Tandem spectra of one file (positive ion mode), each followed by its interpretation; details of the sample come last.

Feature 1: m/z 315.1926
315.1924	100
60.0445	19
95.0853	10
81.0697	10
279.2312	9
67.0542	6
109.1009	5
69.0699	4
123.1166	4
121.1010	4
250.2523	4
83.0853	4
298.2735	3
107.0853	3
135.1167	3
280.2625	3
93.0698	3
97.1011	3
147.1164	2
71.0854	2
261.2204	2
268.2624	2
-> Composition C18H28NaO3+; not identified further. This ion alone may not settle the call. tR 5.8 min.
Assigned peaks: 67.0542 C5H7+; 69.0699 C5H9+; 71.0854 C5H11+; 81.0697 C6H9+; 83.0853 C6H11+; 93.0698 C7H9+; 95.0853 C7H11+; 97.1011 C7H13+; 107.0853 C8H11+; 109.1009 C8H13+; 121.1010 C9H13+; 123.1166 C9H15+; 135.1167 C10H15+; 147.1164 C11H15+; 315.1924 C18H28NaO3+ (precursor)

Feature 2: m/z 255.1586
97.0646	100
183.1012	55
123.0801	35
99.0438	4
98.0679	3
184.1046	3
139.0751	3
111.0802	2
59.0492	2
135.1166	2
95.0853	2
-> Ion C14H23O4+, likely [M+H]+ of C14H22O4; structure open. tR 5.8 min.
Assigned peaks: 97.0646 C6H9O+; 99.0438 C5H7O2+; 123.0801 C8H11O+; 183.1012 C10H15O3+

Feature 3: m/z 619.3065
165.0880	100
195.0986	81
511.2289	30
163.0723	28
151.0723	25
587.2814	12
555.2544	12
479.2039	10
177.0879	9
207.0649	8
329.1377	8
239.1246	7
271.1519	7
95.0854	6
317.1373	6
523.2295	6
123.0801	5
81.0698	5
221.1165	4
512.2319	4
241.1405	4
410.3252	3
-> Losses from the precursor: CH4O to 587.2814. Fragments with one fitting formula: 95.0854 C7H11+. No formula scored well. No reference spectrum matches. tR 5.8 min.

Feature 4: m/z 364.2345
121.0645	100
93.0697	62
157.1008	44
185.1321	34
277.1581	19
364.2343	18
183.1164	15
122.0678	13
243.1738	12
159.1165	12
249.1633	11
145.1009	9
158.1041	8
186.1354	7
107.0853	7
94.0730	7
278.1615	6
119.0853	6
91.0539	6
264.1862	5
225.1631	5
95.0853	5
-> Ion formula probably C25H31O2+. The selected precursor is its M+1 isotope peak. tR 5.9 min.

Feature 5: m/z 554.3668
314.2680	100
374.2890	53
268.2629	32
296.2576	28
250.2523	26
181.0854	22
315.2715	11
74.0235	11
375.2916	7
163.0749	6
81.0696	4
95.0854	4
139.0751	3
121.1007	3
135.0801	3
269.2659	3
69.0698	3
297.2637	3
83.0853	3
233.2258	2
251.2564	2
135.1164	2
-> Ranked ion formulas (unconfirmed): C30H52NO8+ (90% of fragment height). If C30H52NO8+: peaks explained: 374.2890 C20H40NO5+, 314.2680 C18H36NO3+, 296.2576 C18H34NO2+, 268.2629 C17H34NO+, 250.2523 C17H32N+, 181.0854 C10H13O3+, 163.0749 C10H11O2+, 81.0696 C6H9+, 74.0235 C2H4NO2+. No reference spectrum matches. tR 6.0 min.

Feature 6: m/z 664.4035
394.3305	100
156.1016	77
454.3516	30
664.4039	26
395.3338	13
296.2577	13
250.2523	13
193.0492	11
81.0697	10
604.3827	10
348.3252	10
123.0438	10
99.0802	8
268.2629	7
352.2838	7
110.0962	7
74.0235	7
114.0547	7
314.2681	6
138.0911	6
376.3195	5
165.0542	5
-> Ion C36H58NO10+, likely [M+H]+ of C36H57NO10; structure open. tR 6.1 min.
Assigned peaks: 74.0235 C2H4NO2+; 81.0697 C6H9+; 99.0802 C6H11O+; 110.0962 C7H12N+; 114.0547 C5H8NO2+; 123.0438 C7H7O2+; 138.0911 C8H12NO+; 156.1016 C8H14NO2+; 165.0542 C9H9O3+; 193.0492 C10H9O4+; 250.2523 C17H32N+; 268.2629 C17H34NO+; 296.2577 C18H34NO2+; 314.2681 C18H36NO3+; 348.3252 C23H42NO+; 352.2838 C21H38NO3+; 376.3195 C24H42NO2+; 394.3305 C24H44NO3+; 454.3516 C26H48NO5+; 604.3827 C34H54NO8+; 664.4039 C36H58NO10+ (precursor)

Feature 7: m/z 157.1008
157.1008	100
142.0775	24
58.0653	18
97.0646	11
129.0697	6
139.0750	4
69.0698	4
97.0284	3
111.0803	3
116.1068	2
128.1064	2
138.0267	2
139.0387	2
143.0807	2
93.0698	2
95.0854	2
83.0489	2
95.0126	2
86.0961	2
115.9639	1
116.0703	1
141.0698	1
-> Ion formula probably C12H13+. tR 6.2 min.

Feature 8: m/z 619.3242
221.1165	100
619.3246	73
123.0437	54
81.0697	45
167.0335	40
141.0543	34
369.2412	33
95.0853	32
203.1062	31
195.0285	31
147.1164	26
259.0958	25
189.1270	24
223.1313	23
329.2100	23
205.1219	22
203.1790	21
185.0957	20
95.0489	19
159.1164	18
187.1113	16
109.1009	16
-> Ranked ion formulas (unconfirmed): C37H47O8+ (96% of fragment height). The first would be C37H46O8 as [M+H]+. If C37H47O8+: main product ions: 369.2412 C24H33O3+, 329.2100 C21H29O3+, 259.0958 C15H15O4+, 221.1165 C13H17O3+, 205.1219 C13H17O2+, 203.1790 C15H23+, 203.1062 C13H15O2+, 195.0285 C9H7O5+, 189.1270 C13H17O+, 187.1113 C13H15O+, 185.0957 C13H13O+, 167.0335 C8H7O4+, 159.1164 C12H15+, 147.1164 C11H15+, 141.0543 C7H9O3+, 123.0437 C7H7O2+, 109.1009 C8H13+, 95.0853 C7H11+, 95.0489 C6H7O+, 81.0697 C6H9+. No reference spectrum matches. tR 6.2 min.

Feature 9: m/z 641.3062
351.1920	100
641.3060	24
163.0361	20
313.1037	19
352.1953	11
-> Ion C37H46NaO8+, likely [M+Na]+ of C37H46O8; structure open. A better scan would help confirm this. tR 6.2 min.
Assigned peaks: 163.0361 C7H8NaO3+; 313.1037 C16H18NaO5+; 351.1920 C21H28NaO3+; 641.3060 C37H46NaO8+ (precursor)

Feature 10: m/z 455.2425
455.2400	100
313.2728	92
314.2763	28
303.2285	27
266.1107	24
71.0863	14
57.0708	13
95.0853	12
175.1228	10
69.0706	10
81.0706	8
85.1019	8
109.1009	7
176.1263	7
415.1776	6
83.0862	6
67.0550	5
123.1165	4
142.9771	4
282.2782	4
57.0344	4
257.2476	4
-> Fragments with one fitting formula: 109.1009 C8H13+, 95.0853 C7H11+. No formula scored well. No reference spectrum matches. tR 6.3 min.

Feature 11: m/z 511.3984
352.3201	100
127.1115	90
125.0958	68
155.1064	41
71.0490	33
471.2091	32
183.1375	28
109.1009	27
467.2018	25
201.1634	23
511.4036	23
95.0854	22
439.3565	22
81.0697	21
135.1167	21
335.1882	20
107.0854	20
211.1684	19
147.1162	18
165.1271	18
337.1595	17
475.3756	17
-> Ion C30H55O6+, likely [M+H]+ of C30H54O6; structure open. tR 6.3 min.
Assigned peaks: 71.0490 C4H7O+; 81.0697 C6H9+; 95.0854 C7H11+; 107.0854 C8H11+; 109.1009 C8H13+; 125.0958 C8H13O+; 127.1115 C8H15O+; 135.1167 C10H15+; 147.1162 C11H15+; 155.1064 C9H15O2+; 165.1271 C11H17O+; 183.1375 C11H19O2+; 201.1634 C15H21+; 211.1684 C13H23O2+; 439.3565 C30H47O2+; 475.3756 C30H51O4+; 511.4036 C30H55O6+ (precursor)

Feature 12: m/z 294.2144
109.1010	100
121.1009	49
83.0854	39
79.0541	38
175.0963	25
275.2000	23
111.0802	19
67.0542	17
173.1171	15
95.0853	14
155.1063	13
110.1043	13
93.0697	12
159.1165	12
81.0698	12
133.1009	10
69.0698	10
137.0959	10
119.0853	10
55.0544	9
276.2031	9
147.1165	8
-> Fragments with one fitting formula: 155.1063 C9H15O2+, 111.0802 C7H11O+, 109.1010 C8H13+, 95.0853 C7H11+, 93.0697 C7H9+, 83.0854 C6H11+, 81.0698 C6H9+, 79.0541 C6H7+, 69.0698 C5H9+, 67.0542 C5H7+, 55.0544 C4H7+. No formula scored well. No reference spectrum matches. tR 6.4 min.

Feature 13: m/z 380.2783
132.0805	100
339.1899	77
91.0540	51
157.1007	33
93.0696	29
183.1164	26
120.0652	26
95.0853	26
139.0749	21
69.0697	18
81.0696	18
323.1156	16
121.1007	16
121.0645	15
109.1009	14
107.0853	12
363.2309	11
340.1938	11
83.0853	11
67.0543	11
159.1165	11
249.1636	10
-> Probably FA 18:3 amide of threonine, C22H37NO4, as [M+H]+. tR 6.7 min.
Assigned peaks: 67.0543 C5H7+; 69.0697 C5H9+; 81.0696 C6H9+; 83.0853 C6H11+; 91.0540 C7H7+; 93.0696 C7H9+; 95.0853 C7H11+; 107.0853 C8H11+; 109.1009 C8H13+; 120.0652 C4H10NO3+; 121.0645 C8H9O+; 121.1007 C9H13+; 132.0805 C9H10N+; 139.0749 C8H11O2+; 157.1007 C12H13+; 159.1165 C12H15+; 183.1164 C14H15+; 249.1636 C19H21+

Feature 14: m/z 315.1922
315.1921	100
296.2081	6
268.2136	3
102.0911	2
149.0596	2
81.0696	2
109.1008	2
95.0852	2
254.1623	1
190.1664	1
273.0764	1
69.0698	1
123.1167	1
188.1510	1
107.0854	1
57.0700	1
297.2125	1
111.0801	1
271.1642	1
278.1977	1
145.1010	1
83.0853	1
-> Ion formula probably C18H28NaO3+. A better scan would help confirm this. tR 6.8 min.

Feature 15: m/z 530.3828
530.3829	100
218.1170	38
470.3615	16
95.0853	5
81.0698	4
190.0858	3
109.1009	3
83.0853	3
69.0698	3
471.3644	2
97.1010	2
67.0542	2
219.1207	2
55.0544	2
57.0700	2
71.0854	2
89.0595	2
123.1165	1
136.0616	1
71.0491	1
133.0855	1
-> Ion formula probably C32H52NO5+. tR 7.0 min.
Assigned peaks: 55.0544 C4H7+; 57.0700 C4H9+; 67.0542 C5H7+; 69.0698 C5H9+; 71.0854 C5H11+; 81.0698 C6H9+; 83.0853 C6H11+; 95.0853 C7H11+; 97.1010 C7H13+; 109.1009 C8H13+; 190.0858 C11H12NO2+; 218.1170 C13H16NO2+; 470.3615 C30H48NO3+; 530.3829 C32H52NO5+ (precursor)

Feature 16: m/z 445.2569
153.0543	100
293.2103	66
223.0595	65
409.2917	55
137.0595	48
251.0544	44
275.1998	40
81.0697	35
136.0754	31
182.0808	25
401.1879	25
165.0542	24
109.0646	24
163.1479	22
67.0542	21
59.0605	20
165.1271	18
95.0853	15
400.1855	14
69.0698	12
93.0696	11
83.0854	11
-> Ion formula probably C26H37O6+. tR 7.3 min.
Assigned peaks: 67.0542 C5H7+; 69.0698 C5H9+; 81.0697 C6H9+; 83.0854 C6H11+; 93.0696 C7H9+; 95.0853 C7H11+; 109.0646 C7H9O+; 137.0595 C8H9O2+; 153.0543 C8H9O3+; 163.1479 C12H19+; 165.0542 C9H9O3+; 165.1271 C11H17O+; 223.0595 C11H11O5+; 251.0544 C12H11O6+; 275.1998 C18H27O2+; 293.2103 C18H29O3+

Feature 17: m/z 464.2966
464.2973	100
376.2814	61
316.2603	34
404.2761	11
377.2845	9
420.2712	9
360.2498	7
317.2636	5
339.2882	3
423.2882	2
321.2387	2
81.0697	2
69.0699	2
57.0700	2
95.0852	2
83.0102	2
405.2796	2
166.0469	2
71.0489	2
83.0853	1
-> Ion formula probably C24H43NNaO6+. tR 7.3 min.
Assigned peaks: 316.2603 C19H35NNaO+; 339.2882 C21H39O3+; 360.2498 C20H35NNaO3+; 376.2814 C21H39NNaO3+; 404.2761 C22H39NNaO4+; 420.2712 C22H39NNaO5+; 464.2973 C24H43NNaO6+ (precursor)

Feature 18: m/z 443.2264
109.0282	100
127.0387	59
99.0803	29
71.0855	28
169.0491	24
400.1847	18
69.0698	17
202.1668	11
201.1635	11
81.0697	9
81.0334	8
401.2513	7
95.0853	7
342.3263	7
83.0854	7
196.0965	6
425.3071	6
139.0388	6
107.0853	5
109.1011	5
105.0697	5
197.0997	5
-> Ion formula probably C22H35O9+. tR 7.5 min.
Assigned peaks: 69.0698 C5H9+; 71.0855 C5H11+; 81.0334 C5H5O+; 81.0697 C6H9+; 83.0854 C6H11+; 95.0853 C7H11+; 99.0803 C6H11O+; 105.0697 C8H9+; 107.0853 C8H11+; 109.0282 C6H5O2+; 109.1011 C8H13+; 127.0387 C6H7O3+; 139.0388 C7H7O3+; 169.0491 C8H9O4+; 201.1635 C15H21+

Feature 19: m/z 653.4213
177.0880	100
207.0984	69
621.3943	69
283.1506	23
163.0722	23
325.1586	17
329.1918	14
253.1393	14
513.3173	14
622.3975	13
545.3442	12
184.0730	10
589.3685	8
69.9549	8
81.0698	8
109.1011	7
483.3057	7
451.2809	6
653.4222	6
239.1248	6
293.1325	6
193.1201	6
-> Losses from the precursor: CH4O to 621.3943. Fragments with one fitting formula: 109.1011 C8H13+, 81.0698 C6H9+. No formula scored well. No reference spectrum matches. tR 7.6 min.

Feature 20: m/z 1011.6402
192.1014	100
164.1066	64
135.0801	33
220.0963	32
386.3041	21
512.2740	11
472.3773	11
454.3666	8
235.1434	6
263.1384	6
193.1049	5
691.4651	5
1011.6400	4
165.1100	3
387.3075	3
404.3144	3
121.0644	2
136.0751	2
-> Fragments with one fitting formula: 164.1066 C10H14NO+, 135.0801 C9H11O+. No formula scored well. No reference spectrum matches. tR 7.8 min.

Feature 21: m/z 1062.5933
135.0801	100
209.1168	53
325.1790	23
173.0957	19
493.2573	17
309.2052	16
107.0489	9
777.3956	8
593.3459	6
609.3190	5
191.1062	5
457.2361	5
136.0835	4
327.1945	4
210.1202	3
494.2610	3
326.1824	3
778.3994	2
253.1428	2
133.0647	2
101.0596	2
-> Fragments with one fitting formula: 135.0801 C9H11O+, 107.0489 C7H7O+. No formula scored well. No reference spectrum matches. tR 7.9 min.

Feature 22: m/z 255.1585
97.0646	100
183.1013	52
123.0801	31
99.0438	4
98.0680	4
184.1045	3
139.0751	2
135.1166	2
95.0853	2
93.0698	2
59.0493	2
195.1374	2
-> Ion C14H23O4+, likely [M+H]+ of C14H22O4; structure open. tR 8.0 min.
Assigned peaks: 97.0646 C6H9O+; 123.0801 C8H11O+; 183.1013 C10H15O3+

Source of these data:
Species: Alternaria
Instrument: Q Exactive
Material: fungal culture extract
Extract: ethyl acetate
Method: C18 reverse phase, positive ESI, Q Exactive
Time: 3 weeks
Project: Chemical and Genetic Fungal Diversity
Tags: LCMS, ALTERNARIA
